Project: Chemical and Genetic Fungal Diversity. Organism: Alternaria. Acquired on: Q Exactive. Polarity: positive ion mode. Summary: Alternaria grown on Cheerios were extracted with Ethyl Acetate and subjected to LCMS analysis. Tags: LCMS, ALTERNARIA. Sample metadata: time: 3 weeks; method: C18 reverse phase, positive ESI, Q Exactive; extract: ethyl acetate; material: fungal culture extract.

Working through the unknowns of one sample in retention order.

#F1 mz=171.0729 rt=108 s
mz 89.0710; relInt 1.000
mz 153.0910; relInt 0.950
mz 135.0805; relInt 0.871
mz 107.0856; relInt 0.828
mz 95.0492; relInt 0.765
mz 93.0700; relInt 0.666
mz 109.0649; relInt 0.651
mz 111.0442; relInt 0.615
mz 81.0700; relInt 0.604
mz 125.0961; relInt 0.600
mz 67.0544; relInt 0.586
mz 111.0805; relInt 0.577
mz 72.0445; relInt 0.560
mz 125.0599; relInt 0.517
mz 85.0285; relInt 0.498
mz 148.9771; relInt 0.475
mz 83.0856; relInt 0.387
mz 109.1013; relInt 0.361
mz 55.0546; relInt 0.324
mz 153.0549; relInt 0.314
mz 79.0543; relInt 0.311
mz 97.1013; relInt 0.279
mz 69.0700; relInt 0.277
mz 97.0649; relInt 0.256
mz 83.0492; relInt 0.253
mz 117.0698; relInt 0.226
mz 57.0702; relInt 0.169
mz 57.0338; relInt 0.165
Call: Fragments with one fitting formula: 125.0961 C8H13O+, 111.0805 C7H11O+, 109.1013 C8H13+, 109.0649 C7H9O+, 107.0856 C8H11+, 97.1013 C7H13+, 97.0649 C6H9O+, 95.0492 C6H7O+, 93.0700 C7H9+, 89.0710 C3H9N2O+, 72.0445 C3H6NO+, 57.0338 C3H5O+. No confident formula. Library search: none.

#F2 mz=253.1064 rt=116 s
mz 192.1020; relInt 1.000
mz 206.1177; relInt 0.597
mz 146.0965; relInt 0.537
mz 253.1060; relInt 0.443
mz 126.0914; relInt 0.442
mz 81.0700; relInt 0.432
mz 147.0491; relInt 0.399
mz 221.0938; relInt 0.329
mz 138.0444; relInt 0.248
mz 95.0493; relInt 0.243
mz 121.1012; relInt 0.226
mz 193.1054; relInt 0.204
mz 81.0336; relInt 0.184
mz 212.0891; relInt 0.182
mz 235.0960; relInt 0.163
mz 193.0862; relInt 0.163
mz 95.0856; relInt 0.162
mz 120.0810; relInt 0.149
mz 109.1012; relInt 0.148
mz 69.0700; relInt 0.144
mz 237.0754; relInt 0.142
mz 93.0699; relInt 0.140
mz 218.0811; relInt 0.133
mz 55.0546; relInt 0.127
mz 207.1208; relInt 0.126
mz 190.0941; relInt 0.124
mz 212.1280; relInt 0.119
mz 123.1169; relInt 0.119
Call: Neutral losses: H2O to 235.0960, C2H4O2 to 193.0862. Fragments with one fitting formula: 146.0965 C10H12N+, 123.1169 C9H15+, 120.0810 C8H10N+, 109.1012 C8H13+, 95.0856 C7H11+, 95.0493 C6H7O+, 93.0699 C7H9+, 81.0700 C6H9+, 81.0336 C5H5O+, 69.0700 C5H9+, 55.0546 C4H7+. No confident formula. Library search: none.

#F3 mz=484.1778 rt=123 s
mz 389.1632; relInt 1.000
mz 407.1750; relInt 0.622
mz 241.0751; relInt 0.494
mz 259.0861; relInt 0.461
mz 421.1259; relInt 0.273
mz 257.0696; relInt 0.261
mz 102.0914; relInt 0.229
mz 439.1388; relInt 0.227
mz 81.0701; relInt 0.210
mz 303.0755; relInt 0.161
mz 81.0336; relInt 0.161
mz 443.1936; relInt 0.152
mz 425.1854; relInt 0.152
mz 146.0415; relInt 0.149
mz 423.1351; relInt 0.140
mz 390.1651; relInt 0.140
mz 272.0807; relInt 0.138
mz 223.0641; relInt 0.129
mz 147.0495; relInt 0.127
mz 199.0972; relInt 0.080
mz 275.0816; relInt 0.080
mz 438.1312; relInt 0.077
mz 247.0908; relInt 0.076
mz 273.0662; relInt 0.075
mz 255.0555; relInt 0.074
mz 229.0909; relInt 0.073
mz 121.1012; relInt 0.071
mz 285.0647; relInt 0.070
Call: Fragments with one fitting formula: 102.0914 C5H12NO+, 81.0701 C6H9+, 81.0336 C5H5O+. No confident formula. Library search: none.

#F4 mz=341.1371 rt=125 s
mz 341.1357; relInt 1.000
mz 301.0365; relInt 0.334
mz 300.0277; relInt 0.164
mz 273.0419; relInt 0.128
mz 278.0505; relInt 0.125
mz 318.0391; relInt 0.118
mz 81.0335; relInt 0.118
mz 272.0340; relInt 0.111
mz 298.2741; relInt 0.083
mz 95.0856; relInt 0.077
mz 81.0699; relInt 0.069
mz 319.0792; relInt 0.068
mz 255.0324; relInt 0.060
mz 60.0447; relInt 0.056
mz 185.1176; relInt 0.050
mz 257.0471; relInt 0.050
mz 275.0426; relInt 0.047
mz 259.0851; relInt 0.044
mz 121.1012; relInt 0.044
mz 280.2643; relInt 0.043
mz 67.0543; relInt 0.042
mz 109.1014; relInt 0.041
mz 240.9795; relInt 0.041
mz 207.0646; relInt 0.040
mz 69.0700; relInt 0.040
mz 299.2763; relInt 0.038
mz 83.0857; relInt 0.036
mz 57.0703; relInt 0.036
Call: Ion formula probably C18H22NaO5+. Another ion of the same compound would help confirm this.

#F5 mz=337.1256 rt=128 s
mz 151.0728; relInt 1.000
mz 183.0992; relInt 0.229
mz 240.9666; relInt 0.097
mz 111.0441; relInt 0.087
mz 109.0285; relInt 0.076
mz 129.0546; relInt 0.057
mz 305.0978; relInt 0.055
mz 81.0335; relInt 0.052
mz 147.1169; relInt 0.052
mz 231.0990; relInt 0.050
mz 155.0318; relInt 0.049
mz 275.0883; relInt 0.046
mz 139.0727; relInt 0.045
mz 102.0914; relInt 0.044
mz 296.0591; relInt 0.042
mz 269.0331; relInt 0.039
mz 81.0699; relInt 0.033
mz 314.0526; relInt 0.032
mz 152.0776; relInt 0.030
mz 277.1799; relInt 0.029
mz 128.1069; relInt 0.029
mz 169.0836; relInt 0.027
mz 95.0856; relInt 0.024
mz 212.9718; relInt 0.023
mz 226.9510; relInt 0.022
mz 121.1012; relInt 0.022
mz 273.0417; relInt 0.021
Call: Ion formula probably C15H22NaO7+. Another ion of the same compound would help confirm this. Estimated probability 0.69.
Assigned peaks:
  275.0883 = C13H16NaO5+ (C2H6O2 lost)
  231.0990 = C12H16NaO3+
  183.0992 = C8H16NaO3+
  155.0318 = C5H8NaO4+
  151.0728 = C7H12NaO2+
  147.1169 = C11H15+
  139.0727 = C6H12NaO2+
  129.0546 = C6H9O3+
  111.0441 = C6H7O2+
  109.0285 = C6H5O2+
  81.0335 = C5H5O+

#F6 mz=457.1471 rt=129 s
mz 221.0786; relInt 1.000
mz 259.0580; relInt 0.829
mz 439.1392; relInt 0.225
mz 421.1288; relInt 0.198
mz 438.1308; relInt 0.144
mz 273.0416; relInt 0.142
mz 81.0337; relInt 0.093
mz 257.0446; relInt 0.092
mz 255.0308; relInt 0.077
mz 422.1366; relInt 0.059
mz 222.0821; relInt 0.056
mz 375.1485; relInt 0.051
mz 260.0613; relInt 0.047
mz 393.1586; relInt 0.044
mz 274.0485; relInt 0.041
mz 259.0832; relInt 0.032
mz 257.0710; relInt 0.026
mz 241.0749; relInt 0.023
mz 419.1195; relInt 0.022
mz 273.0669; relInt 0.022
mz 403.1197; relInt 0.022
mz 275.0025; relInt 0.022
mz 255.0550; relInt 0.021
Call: Ion formula probably C22H26NaO9+. Estimated probability 0.79.
Assigned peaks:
  259.0580 = C12H12NaO5+
  257.0446 = C14H9O5+
  221.0786 = C10H14NaO4+
  81.0337 = C5H5O+

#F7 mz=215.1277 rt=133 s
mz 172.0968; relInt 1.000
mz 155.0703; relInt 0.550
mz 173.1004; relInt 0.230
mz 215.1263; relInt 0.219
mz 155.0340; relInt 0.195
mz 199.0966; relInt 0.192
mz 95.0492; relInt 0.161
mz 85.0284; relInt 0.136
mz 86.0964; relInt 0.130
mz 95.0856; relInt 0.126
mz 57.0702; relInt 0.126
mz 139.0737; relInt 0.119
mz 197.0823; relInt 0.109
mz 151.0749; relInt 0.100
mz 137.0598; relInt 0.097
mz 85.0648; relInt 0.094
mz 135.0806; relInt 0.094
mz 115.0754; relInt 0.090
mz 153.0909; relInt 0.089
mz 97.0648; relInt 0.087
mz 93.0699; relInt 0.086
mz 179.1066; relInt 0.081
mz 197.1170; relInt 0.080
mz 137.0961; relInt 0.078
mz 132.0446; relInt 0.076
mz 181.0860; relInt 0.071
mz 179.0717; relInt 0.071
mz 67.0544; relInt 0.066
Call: Fragments with one fitting formula: 172.0968 C8H14NO3+, 155.0703 C8H11O3+, 137.0961 C9H13O+, 115.0754 C6H11O2+, 97.0648 C6H9O+, 95.0856 C7H11+, 95.0492 C6H7O+, 93.0699 C7H9+, 86.0964 C5H12N+, 85.0648 C5H9O+, 85.0284 C4H5O2+, 67.0544 C5H7+, 57.0702 C4H9+. No confident formula. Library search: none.

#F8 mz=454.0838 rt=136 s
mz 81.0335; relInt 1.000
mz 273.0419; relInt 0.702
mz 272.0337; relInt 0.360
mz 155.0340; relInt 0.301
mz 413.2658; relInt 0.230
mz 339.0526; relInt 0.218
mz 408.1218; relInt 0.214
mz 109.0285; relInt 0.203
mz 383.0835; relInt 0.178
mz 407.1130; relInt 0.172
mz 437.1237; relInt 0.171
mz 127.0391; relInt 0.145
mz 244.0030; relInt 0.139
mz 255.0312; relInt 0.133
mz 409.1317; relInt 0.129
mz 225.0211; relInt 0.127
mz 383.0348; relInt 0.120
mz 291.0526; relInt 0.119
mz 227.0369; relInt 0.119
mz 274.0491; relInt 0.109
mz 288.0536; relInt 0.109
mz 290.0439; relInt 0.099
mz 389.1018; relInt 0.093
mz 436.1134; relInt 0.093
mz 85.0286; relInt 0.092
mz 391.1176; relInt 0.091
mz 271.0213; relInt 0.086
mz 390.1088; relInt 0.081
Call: Fragments with one fitting formula: 155.0340 C7H7O4+, 127.0391 C6H7O3+, 109.0285 C6H5O2+, 85.0286 C4H5O2+, 81.0335 C5H5O+. Formula candidates: C19H21ClN3O6S+ (score 0.39, explains 77%). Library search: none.

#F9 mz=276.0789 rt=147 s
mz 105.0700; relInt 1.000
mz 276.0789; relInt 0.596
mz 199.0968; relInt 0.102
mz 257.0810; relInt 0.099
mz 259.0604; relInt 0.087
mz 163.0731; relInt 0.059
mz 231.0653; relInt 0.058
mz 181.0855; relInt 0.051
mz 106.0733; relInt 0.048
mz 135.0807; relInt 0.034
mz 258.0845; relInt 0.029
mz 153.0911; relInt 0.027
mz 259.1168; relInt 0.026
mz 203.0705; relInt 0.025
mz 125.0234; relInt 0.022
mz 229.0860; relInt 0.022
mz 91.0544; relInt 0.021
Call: Fragments with one fitting formula: 105.0700 C8H9+. Formula candidates: C15H15ClNO2+ (score 0.53, explains 44%). Top candidate: [M+H]+ of C15H14ClNO2. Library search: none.

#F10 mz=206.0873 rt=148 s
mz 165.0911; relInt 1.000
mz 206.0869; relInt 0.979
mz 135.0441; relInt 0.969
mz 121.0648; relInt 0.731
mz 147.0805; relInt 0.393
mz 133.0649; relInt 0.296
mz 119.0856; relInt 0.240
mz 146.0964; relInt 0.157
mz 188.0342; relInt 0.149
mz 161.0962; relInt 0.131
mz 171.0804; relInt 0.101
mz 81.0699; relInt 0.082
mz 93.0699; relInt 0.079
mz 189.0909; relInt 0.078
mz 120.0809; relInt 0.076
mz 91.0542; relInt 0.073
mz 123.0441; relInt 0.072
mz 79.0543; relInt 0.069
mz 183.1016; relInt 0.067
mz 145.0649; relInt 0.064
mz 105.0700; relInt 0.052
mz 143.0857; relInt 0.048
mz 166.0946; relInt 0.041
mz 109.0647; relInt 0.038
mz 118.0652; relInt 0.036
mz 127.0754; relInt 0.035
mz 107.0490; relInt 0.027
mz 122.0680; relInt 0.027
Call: Fragments with one fitting formula: 146.0964 C10H12N+. No confident formula. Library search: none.

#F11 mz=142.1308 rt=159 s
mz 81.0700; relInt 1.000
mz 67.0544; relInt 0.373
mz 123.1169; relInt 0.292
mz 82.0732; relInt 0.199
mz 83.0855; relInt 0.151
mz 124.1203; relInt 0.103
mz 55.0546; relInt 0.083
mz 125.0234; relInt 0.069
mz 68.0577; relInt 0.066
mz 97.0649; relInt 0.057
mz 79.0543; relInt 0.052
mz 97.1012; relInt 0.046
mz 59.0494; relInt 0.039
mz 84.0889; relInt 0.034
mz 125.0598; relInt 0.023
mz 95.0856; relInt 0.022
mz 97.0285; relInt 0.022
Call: Likely formula C9H16O ([M+H]+, ion C9H17O+). What was isolated is the M+1 isotope of that ion. Estimated probability 0.87.

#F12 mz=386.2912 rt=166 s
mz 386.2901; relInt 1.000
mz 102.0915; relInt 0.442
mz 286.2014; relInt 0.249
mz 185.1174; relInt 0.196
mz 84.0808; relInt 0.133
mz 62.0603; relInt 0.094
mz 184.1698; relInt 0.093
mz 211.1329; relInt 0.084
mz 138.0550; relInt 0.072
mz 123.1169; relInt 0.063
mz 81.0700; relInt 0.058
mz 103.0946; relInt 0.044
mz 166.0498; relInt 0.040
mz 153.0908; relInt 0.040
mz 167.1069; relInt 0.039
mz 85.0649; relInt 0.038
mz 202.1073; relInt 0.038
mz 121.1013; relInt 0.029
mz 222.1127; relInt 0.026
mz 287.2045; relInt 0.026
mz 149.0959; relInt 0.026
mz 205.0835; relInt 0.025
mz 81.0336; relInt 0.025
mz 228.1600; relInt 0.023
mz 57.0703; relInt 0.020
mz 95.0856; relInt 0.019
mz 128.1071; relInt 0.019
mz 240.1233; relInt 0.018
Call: Fragments with one fitting formula: 167.1069 C10H15O2+, 149.0959 C10H13O+, 138.0550 C7H8NO2+, 123.1169 C9H15+, 102.0915 C5H12NO+, 85.0649 C5H9O+, 84.0808 C5H10N+, 81.0700 C6H9+, 81.0336 C5H5O+, 62.0603 C2H8NO+. Formula candidates: C21H40NO5+ (score 0.45, explains 90%). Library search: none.

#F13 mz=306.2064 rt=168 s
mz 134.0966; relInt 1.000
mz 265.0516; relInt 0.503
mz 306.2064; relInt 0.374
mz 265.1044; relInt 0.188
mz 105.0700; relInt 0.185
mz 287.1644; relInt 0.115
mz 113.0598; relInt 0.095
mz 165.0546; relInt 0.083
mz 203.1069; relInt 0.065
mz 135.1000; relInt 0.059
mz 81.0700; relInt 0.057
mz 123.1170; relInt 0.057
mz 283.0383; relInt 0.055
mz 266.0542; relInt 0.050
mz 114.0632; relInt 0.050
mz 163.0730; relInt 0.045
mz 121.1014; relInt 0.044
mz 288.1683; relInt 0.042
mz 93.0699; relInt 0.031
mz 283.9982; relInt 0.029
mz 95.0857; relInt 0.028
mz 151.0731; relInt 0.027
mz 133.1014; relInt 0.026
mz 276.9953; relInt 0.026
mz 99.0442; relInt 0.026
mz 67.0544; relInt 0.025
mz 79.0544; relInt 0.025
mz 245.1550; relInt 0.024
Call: Likely formula C18H27NO3 ([M+H]+, ion C18H28NO3+). Estimated probability 0.75.
Assigned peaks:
  306.2064 = C18H28NO3+ (precursor)
  203.1069 = C13H15O2+
  165.0546 = C9H9O3+
  134.0966 = C9H12N+
  123.1170 = C9H15+
  113.0598 = C6H9O2+
  105.0700 = C8H9+
  81.0700 = C6H9+

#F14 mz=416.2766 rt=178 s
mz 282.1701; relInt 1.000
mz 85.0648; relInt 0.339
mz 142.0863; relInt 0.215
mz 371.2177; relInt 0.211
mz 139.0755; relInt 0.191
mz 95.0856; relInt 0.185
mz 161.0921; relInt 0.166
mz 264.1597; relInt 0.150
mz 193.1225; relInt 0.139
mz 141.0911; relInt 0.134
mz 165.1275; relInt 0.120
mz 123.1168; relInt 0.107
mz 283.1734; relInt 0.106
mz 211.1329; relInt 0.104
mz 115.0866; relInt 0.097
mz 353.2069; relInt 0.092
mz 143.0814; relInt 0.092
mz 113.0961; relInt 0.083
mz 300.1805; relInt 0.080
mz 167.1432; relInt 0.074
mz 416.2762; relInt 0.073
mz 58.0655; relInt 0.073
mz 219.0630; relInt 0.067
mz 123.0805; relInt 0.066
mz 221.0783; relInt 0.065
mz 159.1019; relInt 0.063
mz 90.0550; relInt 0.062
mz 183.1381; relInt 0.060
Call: Neutral losses: C2H7N to 371.2177. Fragments with one fitting formula: 167.1432 C11H19O+, 165.1275 C11H17O+, 161.0921 C6H13N2O3+, 159.1019 C8H15O3+, 143.0814 C6H11N2O2+, 142.0863 C7H12NO2+, 141.0911 C8H13O2+, 139.0755 C8H11O2+, 123.1168 C9H15+, 123.0805 C8H11O+, 115.0866 C5H11N2O+, 113.0961 C7H13O+, 95.0856 C7H11+, 90.0550 C3H8NO2+, 85.0648 C5H9O+, 58.0655 C3H8N+. No confident formula. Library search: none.

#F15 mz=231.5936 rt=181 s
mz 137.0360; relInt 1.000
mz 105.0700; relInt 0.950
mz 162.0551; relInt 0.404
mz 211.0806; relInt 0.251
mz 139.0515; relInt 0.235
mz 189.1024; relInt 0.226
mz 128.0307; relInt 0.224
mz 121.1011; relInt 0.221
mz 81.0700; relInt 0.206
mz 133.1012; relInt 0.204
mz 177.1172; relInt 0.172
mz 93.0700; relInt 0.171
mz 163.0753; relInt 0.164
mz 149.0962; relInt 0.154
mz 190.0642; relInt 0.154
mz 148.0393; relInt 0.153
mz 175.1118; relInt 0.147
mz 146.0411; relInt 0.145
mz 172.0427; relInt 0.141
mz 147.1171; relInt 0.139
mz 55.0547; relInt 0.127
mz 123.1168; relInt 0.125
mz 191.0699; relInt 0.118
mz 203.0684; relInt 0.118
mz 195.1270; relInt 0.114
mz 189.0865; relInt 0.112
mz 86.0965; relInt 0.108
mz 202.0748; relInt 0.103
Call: No confident formula. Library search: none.
